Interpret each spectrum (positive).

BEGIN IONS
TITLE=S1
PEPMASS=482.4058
482.4050 63 precursor
467.3841 6
466.3807 27
465.3795 100 C25H53O7+ loss of NH3
463.3602 3
384.7339 2
384.2369 2
315.2914 2
284.1808 3
283.1750 16 C12H27O7+ loss of C13H29N
271.2607 2
239.1506 1
221.1379 3
195.1222 2
177.1126 11
155.0993 2
134.0892 2
133.0856 22
131.0701 2
127.1477 3
125.1316 2
113.1318 1
111.1161 2
102.0663 2
99.1158 2
89.0594 7
87.0420 2
85.1016 2
END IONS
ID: C25H56NO7+; most likely C25H52O7 as [M+NH4]+. No structure assigned. Class: Organooxygen compounds. Estimated probability 0.89. RT 6.7 min.
Structure candidates for C25H52O7 [M+NH4]+, most likely first: CCCCCCCCCCCCCOCCOCCOCCOCCOCCOCCO 33% | CC(C)CCCCCCCCCCOCCOCCOCCOCCOCCOCCO 15% | other 52%

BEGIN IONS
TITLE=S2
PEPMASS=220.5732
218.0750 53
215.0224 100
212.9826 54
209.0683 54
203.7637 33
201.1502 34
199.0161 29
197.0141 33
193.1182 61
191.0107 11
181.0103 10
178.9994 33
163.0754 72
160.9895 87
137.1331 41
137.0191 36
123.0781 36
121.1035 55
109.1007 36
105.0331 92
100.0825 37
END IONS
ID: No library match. No formula scored well. RT 6.2 min.

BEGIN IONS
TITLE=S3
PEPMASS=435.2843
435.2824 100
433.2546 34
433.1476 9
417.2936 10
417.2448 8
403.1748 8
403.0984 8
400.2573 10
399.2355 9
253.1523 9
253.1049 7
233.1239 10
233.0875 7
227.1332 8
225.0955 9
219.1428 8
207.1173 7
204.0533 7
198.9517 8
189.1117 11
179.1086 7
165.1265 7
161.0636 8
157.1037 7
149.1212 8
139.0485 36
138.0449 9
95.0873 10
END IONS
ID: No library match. No formula scored well. RT 5.0 min.

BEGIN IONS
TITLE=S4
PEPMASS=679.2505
677.3931 8
661.4340 3
643.4289 3
499.2855 3
469.3319 3
367.2801 4
367.0928 3
366.1376 12
365.1861 5 C25H26NaO+
365.1351 84 C20H22NaO5+
353.1291 3
353.0797 6
352.1223 21
351.1693 4
351.1214 100
349.2014 6 C20H29O5+
339.1082 3
338.1086 10
337.1039 38 C18H18NaO5+
329.2055 3
211.1397 3
184.0743 5
171.1172 3
169.1053 4
153.0901 3
152.1142 3
141.1258 3
88.0390 3
END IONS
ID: Best ion formula, uncertain: C38H40NaO10+. Estimated probability 0.60. RT 5.8 min.

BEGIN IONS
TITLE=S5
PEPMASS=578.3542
575.3460 14
575.3132 14
561.3271 71 C28H49O11+ loss of NH3
545.3199 17
544.3179 34
543.3184 100 C28H47O10+ loss of H2O + NH3
527.3018 13
525.3073 44 C28H45O9+ loss of 2 H2O + NH3
437.2437 16
415.2339 45 C21H35O8+ loss of C7H17NO3
401.2173 63 C20H33O8+ loss of C8H19NO3
397.2201 23
388.2378 14
387.2383 39 C20H35O7+ loss of C8H17NO4
373.2215 77 C19H33O7+
369.2267 34 C20H33O6+
355.2121 51 C19H31O6+
337.1068 23
261.1109 21 C15H17O4+
245.1397 22 C12H21O5+
231.1243 13 C14H17NO2+•
227.1282 76 C12H19O4+
217.1473 13 C14H19NO+•
213.1135 29 C11H17O4+
189.1132 26 C9H17O4+
171.1014 48 C9H15O3+
157.0851 41 C8H13O3+
125.0960 16 C8H13O+
END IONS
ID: Best ion formula, uncertain: C28H52NO11+. RT 5.1 min.

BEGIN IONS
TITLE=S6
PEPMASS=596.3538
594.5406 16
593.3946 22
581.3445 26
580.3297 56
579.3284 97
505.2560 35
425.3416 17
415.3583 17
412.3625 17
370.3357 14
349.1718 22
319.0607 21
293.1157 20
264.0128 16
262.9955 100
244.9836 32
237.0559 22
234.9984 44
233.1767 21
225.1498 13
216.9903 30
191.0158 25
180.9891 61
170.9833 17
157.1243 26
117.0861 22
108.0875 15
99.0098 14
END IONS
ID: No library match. No formula scored well. Mass differences fit NH3 to 579.3284. RT 7.6 min.

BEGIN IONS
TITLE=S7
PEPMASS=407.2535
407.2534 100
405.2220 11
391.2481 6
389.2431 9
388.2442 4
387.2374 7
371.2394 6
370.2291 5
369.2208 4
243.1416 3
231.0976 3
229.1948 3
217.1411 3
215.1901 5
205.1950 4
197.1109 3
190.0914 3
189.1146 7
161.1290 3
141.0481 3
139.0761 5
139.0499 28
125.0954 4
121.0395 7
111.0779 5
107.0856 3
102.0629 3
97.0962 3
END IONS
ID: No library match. No formula scored well. Mass differences fit H2O to 389.2431. By mass alone: 139.0499 C6H7N2O2+, 107.0856 C8H11+. RT 4.6 min.

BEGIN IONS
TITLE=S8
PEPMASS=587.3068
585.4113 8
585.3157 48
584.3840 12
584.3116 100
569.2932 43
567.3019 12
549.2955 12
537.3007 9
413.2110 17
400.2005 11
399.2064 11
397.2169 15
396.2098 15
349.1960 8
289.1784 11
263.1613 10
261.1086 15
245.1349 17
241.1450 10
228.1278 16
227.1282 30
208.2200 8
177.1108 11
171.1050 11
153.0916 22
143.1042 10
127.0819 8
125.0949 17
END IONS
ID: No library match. No formula scored well. Mass differences fit H2O to 569.2932, HF to 567.3019. RT 5.0 min.

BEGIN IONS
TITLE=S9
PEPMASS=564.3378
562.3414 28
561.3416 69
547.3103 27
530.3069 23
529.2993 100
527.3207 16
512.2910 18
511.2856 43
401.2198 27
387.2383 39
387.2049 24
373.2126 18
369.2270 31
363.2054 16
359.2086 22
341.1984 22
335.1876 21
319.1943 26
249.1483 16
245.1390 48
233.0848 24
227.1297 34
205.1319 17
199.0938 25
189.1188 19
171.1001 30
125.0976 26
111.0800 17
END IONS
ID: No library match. No formula scored well. Mass differences fit NH3 to 547.3103, H2O + NH3 to 529.2993. RT 4.9 min.

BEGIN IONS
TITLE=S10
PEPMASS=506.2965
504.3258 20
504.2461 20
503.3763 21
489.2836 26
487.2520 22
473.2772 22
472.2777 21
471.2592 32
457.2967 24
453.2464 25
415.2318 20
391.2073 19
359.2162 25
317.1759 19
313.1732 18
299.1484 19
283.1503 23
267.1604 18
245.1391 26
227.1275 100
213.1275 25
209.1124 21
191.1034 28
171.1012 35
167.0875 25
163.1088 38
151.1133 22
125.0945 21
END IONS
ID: Best ion formula, uncertain: C24H44NO10+. This ion alone may not settle the call. RT 4.5 min.

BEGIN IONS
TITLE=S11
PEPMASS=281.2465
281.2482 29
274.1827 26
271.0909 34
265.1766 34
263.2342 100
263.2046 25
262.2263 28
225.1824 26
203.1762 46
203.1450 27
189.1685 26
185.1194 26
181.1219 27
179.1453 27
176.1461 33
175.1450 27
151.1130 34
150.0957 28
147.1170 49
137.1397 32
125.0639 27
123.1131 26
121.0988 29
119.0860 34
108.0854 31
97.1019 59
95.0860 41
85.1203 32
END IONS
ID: Ion formula C18H33O2+; adduct and structure open. This scan alone may not settle the call. Much of the strong signal is not assigned to this ion. RT 5.7 min.

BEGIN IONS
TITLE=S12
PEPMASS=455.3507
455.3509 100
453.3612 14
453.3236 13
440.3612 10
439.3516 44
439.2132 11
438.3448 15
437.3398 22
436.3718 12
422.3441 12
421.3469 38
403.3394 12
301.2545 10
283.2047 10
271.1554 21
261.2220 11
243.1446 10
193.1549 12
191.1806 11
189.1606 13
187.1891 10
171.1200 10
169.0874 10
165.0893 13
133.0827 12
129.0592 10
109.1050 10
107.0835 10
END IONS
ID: Ion formula C30H47O3+; adduct and structure open. This scan alone may not settle the call. Much of the strong signal is not assigned to this ion. RT 7.4 min.

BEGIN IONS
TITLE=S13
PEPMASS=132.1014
132.1017 100 precursor
115.0772 9
87.0973 16
86.0966 43 C5H12N+ loss of CH2O2
82.9539 10
END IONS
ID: C6H14NO2+; most likely C6H13NO2 as [M+H]+. No structure assigned. Estimated probability 0.73. RT 5.7 min.
Structure candidates for C6H13NO2 [M+H]+, most likely first: Leucine, CC(C)CC(N)C(=O)O 26% | other 74%

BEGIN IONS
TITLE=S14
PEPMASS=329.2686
329.2710 20 precursor
327.3735 6
312.2629 10
311.2585 40 C19H35O3+ loss of H2O
256.2383 6
255.2316 15 C16H31O2+ loss of C3H6O2
241.1308 5
238.2281 11
237.2202 100 C16H29O+ loss of C3H8O3
220.2168 12
219.2113 67 C16H27+ loss of C3H10O4
171.1225 5
163.1487 9 C12H19+ loss of C7H18O4
149.1316 10 C11H17+ loss of C8H20O4
149.0595 57
137.1336 5
136.1191 7
135.1166 27 C10H15+ loss of C9H22O4
129.1133 5
125.0960 5 C8H13O+
123.1172 13 C9H15+
121.1013 20 C9H13+
118.0864 11
109.0998 7
107.0855 8 C8H11+
97.0987 6
95.0852 7 C7H11+
93.0698 9 C7H9+
END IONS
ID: Probably MG 16:1, C19H36O4, as [M+H]+. Estimated probability 0.73. RT 6.9 min.

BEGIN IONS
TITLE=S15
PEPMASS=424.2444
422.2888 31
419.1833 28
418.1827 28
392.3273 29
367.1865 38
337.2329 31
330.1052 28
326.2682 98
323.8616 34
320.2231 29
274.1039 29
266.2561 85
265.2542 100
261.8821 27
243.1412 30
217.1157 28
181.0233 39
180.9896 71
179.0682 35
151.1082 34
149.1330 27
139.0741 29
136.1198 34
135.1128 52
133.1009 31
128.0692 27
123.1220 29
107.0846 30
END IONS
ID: Best ion formula, uncertain: C19H39NO7P+. This scan alone may not settle the call. RT 6.0 min.

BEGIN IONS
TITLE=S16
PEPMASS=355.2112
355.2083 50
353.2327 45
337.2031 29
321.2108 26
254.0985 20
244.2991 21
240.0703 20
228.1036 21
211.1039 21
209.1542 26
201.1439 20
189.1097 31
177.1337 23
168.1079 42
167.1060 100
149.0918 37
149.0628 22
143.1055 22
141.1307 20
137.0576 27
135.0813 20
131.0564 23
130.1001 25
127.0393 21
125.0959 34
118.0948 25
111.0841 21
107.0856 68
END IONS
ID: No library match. No formula scored well. By mass alone: 149.0918 C5H13N2O3+, 135.0813 C9H11O+, 127.0393 C6H7O3+, 107.0856 C8H11+. RT 4.7 min.

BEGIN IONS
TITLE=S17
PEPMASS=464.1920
462.2728 5
461.2849 7
448.1814 4
447.1713 13
431.2500 5
430.2494 8
429.2463 25
411.2361 7
342.1054 12
341.1019 45
259.1569 6
245.1378 8 C12H21O5+
241.1428 13 C13H21O4+
238.0835 4
237.0770 42 C12H13O5+
227.1304 11 C15H17NO+•
211.0966 6 C11H15O4+
194.0898 7
193.0850 40 C11H13O3+
189.1116 6 C9H17O4+
150.0621 10
150.0260 4
149.0598 100 C9H9O2+
149.0232 33 C8H5O3+
135.0807 4 C9H11O+
125.0962 5 C8H13O+
105.0318 9
89.0595 15 C4H9O2+
END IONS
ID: C23H30NO9+; most likely C23H26O9 as [M+NH4]+. No structure assigned. Class: Benzene and substituted derivatives. This scan alone may not settle the call. Estimated probability 0.91. RT 4.7 min.
Structure candidates for C23H26O9 [M+NH4]+, most likely first: O=C(OCCOCCOC(=O)c1ccccc1C(=O)OCCOCCO)c1ccccc1 (in silico) 20% | other 80%

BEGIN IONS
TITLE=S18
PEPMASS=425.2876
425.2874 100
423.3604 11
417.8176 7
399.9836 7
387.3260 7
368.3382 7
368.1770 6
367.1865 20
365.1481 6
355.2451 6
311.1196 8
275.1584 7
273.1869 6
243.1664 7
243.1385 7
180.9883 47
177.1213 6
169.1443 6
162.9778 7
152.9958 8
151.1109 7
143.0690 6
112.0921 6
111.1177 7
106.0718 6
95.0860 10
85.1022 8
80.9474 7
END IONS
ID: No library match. No formula scored well. By mass alone: 169.1443 C8H17N4+, 111.1177 C8H15+, 95.0860 C7H11+, 85.1022 C6H13+. RT 7.5 min.

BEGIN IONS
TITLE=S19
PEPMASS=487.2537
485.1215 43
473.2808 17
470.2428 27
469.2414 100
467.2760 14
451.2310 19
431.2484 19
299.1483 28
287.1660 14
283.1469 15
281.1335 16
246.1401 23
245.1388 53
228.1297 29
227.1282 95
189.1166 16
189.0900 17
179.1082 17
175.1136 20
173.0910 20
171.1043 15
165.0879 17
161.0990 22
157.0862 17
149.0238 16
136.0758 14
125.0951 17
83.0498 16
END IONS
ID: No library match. No formula scored well. Mass differences fit H2O to 469.2414, 2 H2O to 451.2310. By mass alone: 157.0862 C8H13O3+, 83.0498 C5H7O+. RT 4.7 min.

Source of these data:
Sample origin: Homo sapiens
Instrument: maXis
Preparation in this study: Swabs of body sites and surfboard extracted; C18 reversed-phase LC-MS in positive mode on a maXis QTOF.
This injection: method: C18 reversed phase, positive mode, maXis; material: skin swab: Chest
Project: Surferbiome Ireland
